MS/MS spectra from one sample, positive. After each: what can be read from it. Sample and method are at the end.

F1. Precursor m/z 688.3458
(122.0602 14)[C7H8NO+] (152.0712 23)[C8H10NO2+] (170.0821 14)[C8H12NO3+] (188.0919 70)[C8H14NO4+] (206.1028 18)[C8H16NO5+] (220.0363 17)[C11H8O5+•] (294.0741 13)[C10H17NO7P+] (385.2729 100)[C18H42O6P+] (386.2783 31) (481.2340 20)[C24H35NO9+•] (586.2946 20)[C32H45NO7P+ (loss of CH10O5)] (604.3011 53)[C29H49O11P+•] (605.3091 23)[C29H50O11P+ (loss of C4H5NO)] (686.3254 13)
Assignment: [M+H]+ of C33H54NO12P; a weak lead is CCC=CCC=CCC=CCC=CCC=CCC=CCCC(=O)OC(CO)COP(=O)(O)OCCNCC1(O)OCC(O)C(O)C1O or something close to it. Elutes at 400 s.
Possible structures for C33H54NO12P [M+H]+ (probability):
0.37 CCC=CCC=CCC=CCC=CCC=CCC=CCCC(=O)OC(CO)COP(=O)(O)OCCNCC1(O)OCC(O)C(O)C1O
0.33 CCC=CCC=CCC=CCC=CCC=CCC=CCCC(=O)OCC(O)COP(=O)(O)OCCNCC1(O)OCC(O)C(O)C1O
0.30 other

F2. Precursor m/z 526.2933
(104.1074 32)[C5H14NO+] (105.0703 9)[C8H9+] (105.1108 9) (184.0735 100)[C5H15NO4P+] (185.0770 50) (186.0800 55) (187.0810 22) (354.2804 6)[C24H36NO+ (loss of C3H9O6P)] (385.2785 24) (481.2324 11) (505.3393 7) (522.3438 7) (523.3492 42) (524.3552 8)
Assignment: Best ion formula, uncertain: C27H45NO7P+. Elutes at 409 s.

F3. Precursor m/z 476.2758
(120.9665 8) (195.0050 13) (228.9767 5) (308.9439 10) (313.2746 42)[C19H37O3+ (loss of C2H7NNaO4P)] (314.2784 10) (353.2683 5)[C19H38NaO4+ (loss of C2H6NO3P)] (415.2237 12)[C19H37NaO6P+ (loss of C2H7NO)] (433.2332 100)[C19H39NaO7P+ (loss of C2H5N)] (434.2360 22) (449.1982 12) (450.2021 4) (467.2083 11) (476.2756 7)[C21H44NNaO7P+ precursor]
Assignment: Tentatively the lipid LPE 16:0 (C21H44NO7P, [M+Na]+). Elutes at 419 s.

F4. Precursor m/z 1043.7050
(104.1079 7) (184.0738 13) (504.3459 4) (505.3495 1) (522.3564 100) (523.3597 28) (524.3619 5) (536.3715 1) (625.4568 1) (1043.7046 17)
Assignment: Composition C52H105N2O14P2+; not identified further. Much of the strong signal is not assigned to this ion. Elutes at 432 s.

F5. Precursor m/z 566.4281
(86.0965 8)[C5H12N+] (184.0757 4) (199.1800 32) (200.1829 4) (227.1754 100)[C12H23N2O2+] (228.1785 14) (267.2444 6)[C16H31N2O+] (295.2387 8)[C17H31N2O2+] (340.2584 47) (341.2638 10) (425.3479 4) (453.3397 10) (454.3431 3) (470.3251 3)
Assignment: [M+H]+ of C30H55N5O5; a weak lead is Viscumamide, CCC(C)C1NC(=O)C(CC(C)C)NC(=O)C(C(C)CC)NC(=O)C(CC(C)C)NC(=O)C(CC(C)C)NC1=O or something close to it. Class: Carboxylic acids and derivatives. Elutes at 435 s.
Possible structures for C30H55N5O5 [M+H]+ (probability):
0.19 CC(C)CC1NC(=O)C(CC(C)C)NC(=O)C(CC(C)C)NC(=O)C(CC(C)C)NC(=O)C(CC(C)C)NC1=O
0.13 Viscumamide, CCC(C)C1NC(=O)C(CC(C)C)NC(=O)C(C(C)CC)NC(=O)C(CC(C)C)NC(=O)C(CC(C)C)NC1=O
0.07 Clavatustide C, CCC(C)C1NC(=O)C(CC(C)C)NC(=O)C(CC(C)C)NC(=O)C(CC(C)C)NC(=O)C(C(C)CC)NC1=O
0.07 Cyclo-(L-Ile-Leu-Leu-Leu-Leu), CCC(C)C1NC(=O)C(CC(C)C)NC(=O)C(CC(C)C)NC(=O)C(CC(C)C)NC(=O)C(CC(C)C)NC1=O
0.54 other

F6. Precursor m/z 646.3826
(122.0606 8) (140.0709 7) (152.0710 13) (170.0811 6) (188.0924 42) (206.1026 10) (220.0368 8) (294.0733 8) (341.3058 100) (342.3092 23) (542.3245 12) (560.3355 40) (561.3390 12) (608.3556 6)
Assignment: Fragments with one fitting formula: 152.0710 C8H10NO2+, 140.0709 C7H10NO2+, 122.0606 C7H8NO+. No formula scored well. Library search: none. Elutes at 445 s.

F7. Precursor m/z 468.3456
(89.0618 2) (98.9821 2) (133.0857 7) (155.0110 8)[C3H8O5P+] (184.0771 3) (283.1727 6) (294.3169 100)[C20H40N+ (loss of C3H11O6P)] (295.3200 21) (296.3230 2) (312.3234 14) (313.3313 3) (392.2936 6)[C20H43NO4P+ (loss of C3H8O2)] (448.3297 3) (466.3279 8)
Assignment: Tentatively the lipid LPE O-18:0 (C23H50NO6P, [M+H]+). This spectrum alone may not be enough to confirm it. Elutes at 468 s.

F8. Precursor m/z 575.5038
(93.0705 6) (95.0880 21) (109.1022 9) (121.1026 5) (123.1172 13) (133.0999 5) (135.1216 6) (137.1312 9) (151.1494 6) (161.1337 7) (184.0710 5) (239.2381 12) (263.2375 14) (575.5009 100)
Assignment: Fragments with one fitting formula: 123.1172 C9H15+, 93.0705 C7H9+. No formula scored well. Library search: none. Elutes at 471 s.

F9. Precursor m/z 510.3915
(86.0970 5)[C5H12N+] (104.0859 4) (104.1080 80)[C5H14NO+] (105.1133 4) (125.0007 19)[C2H6O4P+] (143.0128 7) (166.0622 4) (181.0258 4) (184.0732 100)[C5H15NO4P+] (240.1031 6) (341.3054 9)[C21H41O3+ (loss of C5H16NO3P)] (492.3784 4) (508.3761 19) (510.3917 48)[C26H57NO6P+ precursor]
Assignment: Likely the lipid LPC O-18:0 (C26H56NO6P, [M+H]+). Elutes at 471 s.

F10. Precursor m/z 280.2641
(81.0708 50)[C6H9+ (loss of C12H25NO)] (83.0868 28) (95.0857 100)[C7H11+ (loss of C11H23NO)] (97.1015 35)[C7H13+ (loss of C11H21NO)] (100.0771 30) (107.0850 28)[C8H11+ (loss of C10H23NO)] (109.1011 74)[C8H13+ (loss of C10H21NO)] (119.0848 32) (123.1180 36)[C9H15+ (loss of C9H19NO)] (133.1019 47)[C10H13+ (loss of C8H21NO)] (135.1170 27)[C10H15+ (loss of C8H19NO)] (147.1159 34) (189.0555 41) (245.2282 34)
Assignment: Tentatively the lipid FA 18:2 amide (C18H33NO, [M+H]+). Elutes at 480 s.

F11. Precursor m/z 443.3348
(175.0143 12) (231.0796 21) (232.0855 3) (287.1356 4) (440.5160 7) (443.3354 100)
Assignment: Best ion formula, uncertain: C23H48NaO6+. Another ion of the same compound would help confirm this. Elutes at 492 s.

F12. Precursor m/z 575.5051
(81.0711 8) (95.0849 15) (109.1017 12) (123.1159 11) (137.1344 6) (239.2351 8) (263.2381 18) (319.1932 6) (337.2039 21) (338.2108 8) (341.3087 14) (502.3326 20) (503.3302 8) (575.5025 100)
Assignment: Best ion formula, uncertain: C37H67O4+. This scan alone may not settle the call. Elutes at 502 s.

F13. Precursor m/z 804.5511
(86.0978 8) (146.9820 89)[C2H5NaO4P+] (164.9924 7)[C2H7NaO5P+] (184.0736 42) (502.3284 7)[C24H50NNaO6P+] (599.5032 27) (600.5065 12) (621.4859 71) (622.4893 30) (623.4926 7) (745.4786 65)[C41H71NaO8P+ (loss of C3H9N)] (746.4834 29) (747.4844 7) (804.5505 100)[C44H80NNaO8P+ precursor]
Assignment: Tentatively the lipid PC 36:4 (C44H80NO8P, [M+Na]+). Elutes at 505 s.

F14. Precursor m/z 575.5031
(81.0709 7)[C6H9+] (95.0862 9)[C7H11+] (97.1002 5) (109.1011 11)[C8H13+] (123.1170 10)[C9H15+] (137.1322 9)[C10H17+] (239.2387 8) (263.2423 9) (502.3341 7) (575.5034 100)[C37H67O4+ precursor]
Assignment: Likely formula C37H68O5 ([M+H-H2O]+, ion C37H67O4+). Elutes at 569 s.

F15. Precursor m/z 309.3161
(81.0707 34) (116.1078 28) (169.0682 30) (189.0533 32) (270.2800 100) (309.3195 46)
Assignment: Composition C21H41O+; not identified further. Another ion of the same compound would help confirm this. Much of the strong signal is not assigned to this ion. Elutes at 571 s.

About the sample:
Source given for the study: food metagenome
Instrument: maXis
Preparation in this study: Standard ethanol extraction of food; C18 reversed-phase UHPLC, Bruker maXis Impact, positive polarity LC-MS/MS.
Run details: material: food; method: C18 RP-UHPLC, positive polarity, maXis Impact; extract: ethanol
Study: GFOP - Food - Plate9 complex
